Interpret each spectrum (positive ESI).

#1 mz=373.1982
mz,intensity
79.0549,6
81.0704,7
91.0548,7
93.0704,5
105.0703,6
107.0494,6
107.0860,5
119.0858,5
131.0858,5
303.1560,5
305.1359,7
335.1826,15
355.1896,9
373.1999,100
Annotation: Mass differences fit C5H8 to 305.1359. Low-mass fragments fit 131.0858 C10H11+, 119.0858 C9H11+, 107.0860 C8H11+, 107.0494 C7H7O+, 105.0703 C8H9+, 93.0704 C7H9+, 91.0548 C7H7+, 81.0704 C6H9+, 79.0549 C6H7+. Commonly read as 91.0548 (benzyl or tropylium), though other structures fit. Formula candidates: C20H30NaO5+ (score 0.16, explains 96%). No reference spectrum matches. Retention 476 s.

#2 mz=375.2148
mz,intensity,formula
79.0549,8,C6H7+
81.0706,7,C6H9+
91.0547,9,C7H7+
93.0704,8,C7H9+
105.0703,8,C8H9+
109.0652,6,C7H9O+
117.0703,6,C9H9+
129.0702,5,C10H9+
131.0857,8,C10H11+
135.0806,7,C9H11O+
147.0806,6,C10H11O+
295.1884,13,
357.2060,11,C22H29O4+ (H2O lost)
375.2160,100,C22H31O5+ (precursor)
Annotation: Composition C22H31O5+; not identified further. A better scan would help confirm this. Estimated probability 0.92. Retention 477 s.

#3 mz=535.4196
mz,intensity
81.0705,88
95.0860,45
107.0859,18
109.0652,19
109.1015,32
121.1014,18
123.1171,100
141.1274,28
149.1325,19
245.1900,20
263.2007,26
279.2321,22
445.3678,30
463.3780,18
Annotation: Formula candidates: C29H59O8+ (score 0.81, explains 100%). The first would be C29H58O8 as [M+H]+. Assuming C29H59O8+: assigned ions: 463.3780 C29H51O4+, 445.3678 C29H49O3+, 279.2321 C18H31O2+, 263.2007 C17H27O2+, 245.1900 C17H25O+, 149.1325 C11H17+, 141.1274 C9H17O+, 123.1171 C9H15+, 121.1014 C9H13+, 109.1015 C8H13+, 109.0652 C7H9O+, 107.0859 C8H11+, 95.0860 C7H11+, 81.0705 C6H9+. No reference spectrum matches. Retention 479 s.

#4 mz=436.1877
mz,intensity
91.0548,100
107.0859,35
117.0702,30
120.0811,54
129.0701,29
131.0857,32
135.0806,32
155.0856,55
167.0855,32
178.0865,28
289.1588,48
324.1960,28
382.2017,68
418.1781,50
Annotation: Mass differences fit H2O to 418.1781. Low-mass fragments fit 155.0856 C12H11+, 135.0806 C9H11O+, 131.0857 C10H11+, 129.0701 C10H9+, 117.0702 C9H9+, 107.0859 C8H11+, 91.0548 C7H7+. Commonly read as 91.0548 (benzyl or tropylium), though other structures fit. Formula candidates: C23H31ClNO5+ (score 0.19, explains 100%). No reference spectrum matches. Retention 479 s.

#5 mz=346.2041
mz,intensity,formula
107.0494,7,C7H7O+
110.0604,26,C6H8NO+
128.0708,16,C6H10NO2+
135.0805,100,C9H11O+
136.0839,81,
158.0634,25,C7H12NOS+
174.0996,8,
176.0740,83,C7H14NO2S+
194.0846,54,C7H16NO3S+
234.1125,29,
235.1158,62,C14H19OS+
298.2011,30,C16H28NO4+ (CH4S lost)
328.1942,19,C17H30NO3S+ (H2O lost)
346.2047,42,C17H32NO4S+ (precursor)
Annotation: Ion formula probably C17H32NO4S+. A better scan would help confirm this. Estimated probability 0.84. Retention 482 s.

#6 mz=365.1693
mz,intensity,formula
81.0705,3,C6H9+
91.0547,2,C7H7+
119.0858,2,C9H11+
146.9818,31,C2H5NaO4P+
147.0571,9,
148.0605,7,
164.9924,5,C2H7NaO5P+
203.0449,3,C6H13NaO4P+
221.0547,2,C6H15NaO5P+
247.0706,22,C8H17NaO5P+
265.0811,31,C8H19NaO6P+
321.1432,4,C12H27NaO6P+ (C2H4O lost)
329.1736,4,C13H30O7P+ (CHNa lost)
365.1695,100,C14H31NaO7P+ (precursor)
Annotation: Likely bis(2-butoxyethyl) 2-hydroxyethyl phosphate, CCCCOCCOP(=O)(OCCO)OCCOCCCC (C14H31O7P, [M+Na]+). Estimated probability 0.70. Retention 488 s.
Candidates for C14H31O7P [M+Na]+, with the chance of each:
  0.70 bis(2-butoxyethyl) 2-hydroxyethyl phosphate, CCCCOCCOP(=O)(OCCO)OCCOCCCC
  0.30 something else

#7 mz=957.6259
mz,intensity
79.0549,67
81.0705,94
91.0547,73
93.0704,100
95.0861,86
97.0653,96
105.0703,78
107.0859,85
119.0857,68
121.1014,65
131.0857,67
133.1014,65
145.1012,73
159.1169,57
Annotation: Low-mass fragments fit 159.1169 C12H15+, 145.1012 C11H13+, 133.1014 C10H13+, 131.0857 C10H11+, 121.1014 C9H13+, 119.0857 C9H11+, 107.0859 C8H11+, 105.0703 C8H9+, 97.0653 C6H9O+, 95.0861 C7H11+, 93.0704 C7H9+, 91.0547 C7H7+, 81.0705 C6H9+, 79.0549 C6H7+. Commonly read as 91.0547 (benzyl or tropylium), though other structures fit. Formula: undetermined. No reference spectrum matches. Retention 488 s.

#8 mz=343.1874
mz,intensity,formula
81.0705,15,C6H9+
83.0861,42,C6H11+
89.0603,13,C4H9O2+
91.0547,13,C7H7+
93.0703,13,C7H9+
98.9847,97,H4O4P+
101.0965,37,C6H13O+
119.0858,12,C9H11+
125.0001,35,C2H6O4P+
143.0105,84,C2H8O5P+
199.0731,28,C6H16O5P+
243.0992,100,C8H20O6P+
325.2158,16,
343.1898,40,C14H32O7P+ (precursor)
Annotation: [M+H]+ of C14H31O7P; best candidate, uncertain: bis(2-butoxyethyl) 2-hydroxyethyl phosphate, CCCCOCCOP(=O)(OCCO)OCCOCCCC. Likely class: Organic phosphoric acids and derivatives. Estimated probability 0.59. Retention 490 s.
Candidates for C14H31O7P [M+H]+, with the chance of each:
  0.59 bis(2-butoxyethyl) 2-hydroxyethyl phosphate, CCCCOCCOP(=O)(OCCO)OCCOCCCC
  0.05 CCCCOCCOCCOP(=O)(O)OCCOCCCC (in silico)
  0.36 something else

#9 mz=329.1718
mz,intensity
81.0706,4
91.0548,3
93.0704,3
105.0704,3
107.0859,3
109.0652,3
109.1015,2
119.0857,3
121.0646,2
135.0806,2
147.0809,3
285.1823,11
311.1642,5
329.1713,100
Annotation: Mass differences fit CO2 to 285.1823. Low-mass fragments fit 135.0806 C9H11O+, 121.0646 C8H9O+, 119.0857 C9H11+, 109.1015 C8H13+, 109.0652 C7H9O+, 107.0859 C8H11+, 105.0704 C8H9+, 93.0704 C7H9+, 91.0548 C7H7+, 81.0706 C6H9+. Commonly read as 91.0548 (benzyl or tropylium), though other structures fit. Formula: undetermined. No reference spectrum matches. Retention 490 s.

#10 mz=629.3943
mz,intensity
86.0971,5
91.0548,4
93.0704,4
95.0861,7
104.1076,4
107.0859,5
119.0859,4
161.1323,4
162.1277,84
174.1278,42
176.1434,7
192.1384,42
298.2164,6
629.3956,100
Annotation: Low-mass fragments fit 174.1278 C12H16N+, 162.1277 C11H16N+, 119.0859 C9H11+, 107.0859 C8H11+, 95.0861 C7H11+, 93.0704 C7H9+, 91.0548 C7H7+, 86.0971 C5H12N+. Formula candidates: C39H53N2O5+ (score 0.31, explains 94%). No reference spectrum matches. Retention 490 s.

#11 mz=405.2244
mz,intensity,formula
111.0809,8,C7H11O+
223.0941,100,C10H16NaO4+
333.1672,83,C17H26NaO5+ (C4H8O lost)
369.1433,68,
405.2256,72,C21H34NaO6+ (precursor)
Annotation: C21H34NaO6+; most likely C21H34O6 as [M+Na]+. No structure assigned. Estimated probability 0.77. Retention 494 s.

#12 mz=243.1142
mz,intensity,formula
105.0703,6,C8H9+
109.1015,78,C8H13+
119.0858,6,C9H11+
129.0103,7,C6H6ClO+
143.0258,100,C7H8ClO+
147.0805,13,C10H11O+ (C3H9ClO lost)
147.1168,15,C11H15+ (C2H5ClO2 lost)
156.0933,7,
165.0466,15,C10H10Cl+ (C3H10O2 lost)
169.0414,28,C9H10ClO+ (C4H10O lost)
171.1168,35,C13H15+ (H5ClO2 lost)
189.1274,34,C13H17O+ (H3ClO lost)
207.0936,22,C13H16Cl+ (2 H2O lost)
225.1044,22,C13H18ClO+ (H2O lost)
Annotation: C13H20ClO2+; most likely C13H19ClO2 as [M+H]+. No structure assigned. Estimated probability 0.87. Retention 495 s.

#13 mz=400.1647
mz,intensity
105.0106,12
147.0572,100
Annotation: Formula candidates: C15H32NO7P2+ (score 0.59, explains 87%). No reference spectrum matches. Retention 495 s.

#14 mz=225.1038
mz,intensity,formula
105.0703,8,C8H9+
109.1015,100,C8H13+
119.0858,11,C9H11+
143.0259,77,C7H8ClO+ (C6H10 lost)
147.0804,14,C10H11O+ (C3H7Cl lost)
147.1168,18,C11H15+ (C2H3ClO lost)
156.0934,12,
165.0465,15,C10H10Cl+ (C3H8O lost)
169.0414,30,C9H10ClO+ (C4H8 lost)
171.1168,39,C13H15+ (H3ClO lost)
189.1274,42,C13H17O+ (HCl lost)
207.0942,21,C13H16Cl+ (H2O lost)
207.1376,15,
225.1052,27,C13H18ClO+ (precursor)
Annotation: C13H18ClO+; most likely C13H17ClO as [M+H]+. No structure assigned. Estimated probability 0.79. Retention 498 s.

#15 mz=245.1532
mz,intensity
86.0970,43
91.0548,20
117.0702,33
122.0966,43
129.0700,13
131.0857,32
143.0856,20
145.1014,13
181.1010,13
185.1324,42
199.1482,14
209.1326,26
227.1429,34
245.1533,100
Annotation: Mass differences fit H2O to 227.1429, 2 H2O to 209.1326, CH2O2 to 199.1482, C2H4O2 to 185.1324. Low-mass fragments fit 145.1014 C11H13+, 143.0856 C11H11+, 131.0857 C10H11+, 129.0700 C10H9+, 122.0966 C8H12N+, 117.0702 C9H9+, 91.0548 C7H7+, 86.0970 C5H12N+. Commonly read as 91.0548 (benzyl or tropylium), 86.0970 (leucine or isoleucine immonium), though other structures fit. Formula: undetermined. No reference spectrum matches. Retention 504 s.

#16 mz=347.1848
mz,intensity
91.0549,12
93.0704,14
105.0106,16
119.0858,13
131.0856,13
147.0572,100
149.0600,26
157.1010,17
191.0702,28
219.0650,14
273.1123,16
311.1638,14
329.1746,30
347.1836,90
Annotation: Mass differences fit H2O to 329.1746, 2 H2O to 311.1638. Low-mass fragments fit 157.1010 C12H13+, 131.0856 C10H11+, 119.0858 C9H11+, 93.0704 C7H9+, 91.0549 C7H7+. Formula: undetermined. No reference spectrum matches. Retention 505 s.

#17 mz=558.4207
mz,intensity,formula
97.0653,5,C6H9O+
99.0808,4,C6H11O+
101.0968,4,C6H13O+
115.0757,14,C6H11O2+
117.0913,100,C6H13O2+
175.1329,42,C9H19O3+
233.1746,18,C12H25O4+
Annotation: [M+NH4]+ of C27H56O10; best candidate, uncertain: PPG (9), CC(O)COC(C)COC(C)COC(C)COC(C)COC(C)COC(C)COC(C)COC(C)CO. Likely class: Organooxygen compounds. Estimated probability 0.65. Retention 509 s.
Candidates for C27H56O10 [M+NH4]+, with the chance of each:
  0.65 PPG (9), CC(O)COC(C)COC(C)COC(C)COC(C)COC(C)COC(C)COC(C)COC(C)CO
  0.35 something else

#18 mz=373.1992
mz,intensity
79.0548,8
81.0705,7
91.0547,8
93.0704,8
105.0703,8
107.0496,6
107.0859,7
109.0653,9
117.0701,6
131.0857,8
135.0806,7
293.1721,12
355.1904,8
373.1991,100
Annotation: Mass differences fit H2O to 355.1904. Low-mass fragments fit 135.0806 C9H11O+, 131.0857 C10H11+, 117.0701 C9H9+, 109.0653 C7H9O+, 107.0859 C8H11+, 107.0496 C7H7O+, 105.0703 C8H9+, 93.0704 C7H9+, 91.0547 C7H7+, 81.0705 C6H9+, 79.0548 C6H7+. Commonly read as 91.0547 (benzyl or tropylium), though other structures fit. Formula: undetermined. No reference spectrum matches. Retention 513 s.

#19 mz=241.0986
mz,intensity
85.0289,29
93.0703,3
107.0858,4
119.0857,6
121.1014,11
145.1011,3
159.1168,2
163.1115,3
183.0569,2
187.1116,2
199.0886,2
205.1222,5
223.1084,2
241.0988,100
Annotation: Formula candidates: C12H18O3P+ (score 0.52, explains 86%); C13H18ClO2+ (score 0.43, explains 96%). Assuming C12H18O3P+: peaks explained: 159.1168 C12H15+, 145.1011 C11H13+, 121.1014 C9H13+, 119.0857 C9H11+, 107.0858 C8H11+, 93.0703 C7H9+. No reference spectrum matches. Retention 516 s.

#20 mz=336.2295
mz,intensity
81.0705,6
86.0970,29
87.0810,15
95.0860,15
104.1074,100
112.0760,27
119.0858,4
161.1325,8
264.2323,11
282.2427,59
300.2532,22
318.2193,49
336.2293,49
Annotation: Mass differences fit H2O to 318.2193, HCl to 300.2532. Low-mass fragments fit 161.1325 C12H17+, 112.0760 C6H10NO+, 104.1074 C5H14NO+, 95.0860 C7H11+, 87.0810 C5H11O+, 86.0970 C5H12N+, 81.0705 C6H9+. Commonly read as 104.1074 (choline), 86.0970 (leucine or isoleucine immonium), though other structures fit. Formula candidates: C17H35ClNO3+ (score 0.19, explains 100%). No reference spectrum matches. Retention 522 s.

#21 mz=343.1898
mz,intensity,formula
79.0549,20,C6H7+
81.0705,24,C6H9+
91.0547,24,C7H7+
93.0704,30,C7H9+
105.0702,23,C8H9+
117.0701,24,C9H9+
119.0858,20,C9H11+
123.1170,21,C9H15+
131.0857,32,C10H11+
145.1012,28,C11H13+
173.0963,32,C12H13O+
240.2321,100,
325.2159,41,
343.1903,41,C21H27O4+ (precursor)
Annotation: Composition C21H27O4+; not identified further. A better scan would help confirm this. Estimated probability 0.98. Retention 523 s.

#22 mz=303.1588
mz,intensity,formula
81.0705,27,C6H9+
91.0547,31,C7H7+
93.0703,33,C7H9+
95.0861,27,C7H11+
105.0703,34,C8H9+
107.0858,30,C8H11+
119.0857,31,C9H11+
121.1014,32,C9H13+
131.0858,27,C10H11+
133.1010,28,C10H13+
157.1012,28,C12H13+
211.1118,29,C15H15O+ (C3H8O3 lost)
285.1851,35,
303.1580,100,C18H23O4+ (precursor)
Annotation: Composition C18H23O4+; not identified further. Estimated probability 1.00. Retention 523 s.

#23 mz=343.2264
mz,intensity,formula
81.0705,35,C6H9+
91.0548,31,C7H7+
93.0703,37,C7H9+
105.0703,31,C8H9+
107.0860,27,C8H11+
117.0702,31,C9H9+
119.0858,28,C9H11+
129.0700,26,C10H9+
131.0856,39,C10H11+
145.1012,36,C11H13+
173.0962,31,C12H13O+
240.2321,100,
325.2157,52,C22H29O2+ (H2O lost)
343.2258,44,C22H31O3+ (precursor)
Annotation: Composition C22H31O3+; not identified further. Estimated probability 1.00. Retention 525 s.
Candidates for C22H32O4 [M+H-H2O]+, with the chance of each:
  0.15 Iloprost, CC#CCC(C)C(O)C=CC1C(O)CC2CC(=CCCCC(=O)O)CC21
  0.85 something else

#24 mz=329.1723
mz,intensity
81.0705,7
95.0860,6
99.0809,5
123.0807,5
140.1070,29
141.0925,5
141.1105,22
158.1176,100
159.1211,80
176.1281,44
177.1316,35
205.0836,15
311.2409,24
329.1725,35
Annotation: Low-mass fragments fit 158.1176 C8H16NO2+, 140.1070 C8H14NO+, 123.0807 C8H11O+, 99.0809 C6H11O+, 95.0860 C7H11+, 81.0705 C6H9+. Formula: undetermined. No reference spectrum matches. Retention 528 s.

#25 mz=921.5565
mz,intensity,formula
79.0549,48,C6H7+
81.0342,49,C5H5O+
81.0705,92,C6H9+
91.0548,48,C7H7+
93.0704,55,C7H9+
95.0497,53,C6H7O+
105.0703,41,C8H9+
107.0859,53,C8H11+
109.0652,100,C7H9O+
121.0651,70,C8H9O+
131.0857,43,C10H11+
137.0597,41,C8H9O2+
149.0962,52,C10H13O+
163.1118,56,C11H15O+
Annotation: Ion formula probably C50H81O15+. Estimated probability 0.55. Retention 531 s.

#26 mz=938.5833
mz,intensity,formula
79.0549,46,C6H7+
81.0341,47,C5H5O+
81.0705,97,C6H9+
91.0548,46,C7H7+
93.0704,52,C7H9+
95.0497,53,C6H7O+
107.0496,45,C7H7O+
107.0860,45,C8H11+
109.0652,100,C7H9O+
121.0650,57,C8H9O+
131.0857,40,C10H11+
137.0598,40,C8H9O2+
149.0962,49,C10H13O+
163.1118,58,C11H15O+
Annotation: C50H84NO15+; most likely C50H80O15 as [M+NH4]+. No structure assigned. Estimated probability 0.82. Retention 532 s.

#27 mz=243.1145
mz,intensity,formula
77.0159,9,C3H6Cl+
105.0702,12,C8H9+
107.0859,93,C8H11+
119.0858,12,C9H11+
123.0807,33,C8H11O+
123.1170,17,C9H15+
131.0857,7,C10H11+
141.0465,19,C8H10Cl+
147.1168,100,C11H15+ (C2H5ClO2 lost)
149.0961,82,C10H13O+ (C3H7ClO lost)
159.0571,22,C8H12ClO+ (C5H8O lost)
165.1274,17,C11H17O+ (C2H3ClO lost)
185.0728,9,C10H14ClO+ (C3H6O lost)
189.1274,25,C13H17O+ (H3ClO lost)
Annotation: Ion formula probably C13H20ClO2+. Estimated probability 0.78. Retention 533 s.

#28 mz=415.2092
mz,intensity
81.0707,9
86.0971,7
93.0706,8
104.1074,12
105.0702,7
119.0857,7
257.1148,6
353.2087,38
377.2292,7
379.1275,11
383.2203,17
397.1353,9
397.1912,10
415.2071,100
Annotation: Low-mass fragments fit 119.0857 C9H11+, 105.0702 C8H9+, 104.1074 C5H14NO+, 93.0706 C7H9+, 86.0971 C5H12N+. Commonly read as 104.1074 (choline), 86.0971 (leucine or isoleucine immonium), though other structures fit. Formula: undetermined. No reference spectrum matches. Retention 537 s.

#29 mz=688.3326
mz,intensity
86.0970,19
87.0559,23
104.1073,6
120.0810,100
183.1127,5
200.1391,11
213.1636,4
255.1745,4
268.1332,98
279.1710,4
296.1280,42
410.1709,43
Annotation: Low-mass fragments fit 104.1073 C5H14NO+, 87.0559 C3H7N2O+, 86.0970 C5H12N+. Commonly read as 86.0970 (leucine or isoleucine immonium), though other structures fit. Formula: undetermined. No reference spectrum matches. Retention 542 s.

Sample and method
Source given for the study: Lingulodinium
MS platform: Q Exactive
Study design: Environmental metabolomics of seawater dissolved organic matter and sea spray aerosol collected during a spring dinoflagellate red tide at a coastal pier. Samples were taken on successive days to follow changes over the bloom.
Sample: method: positive mode; setting: coastal pier, red tide bloom; material: seawater dissolved organic matter (PPL extracted)
Project: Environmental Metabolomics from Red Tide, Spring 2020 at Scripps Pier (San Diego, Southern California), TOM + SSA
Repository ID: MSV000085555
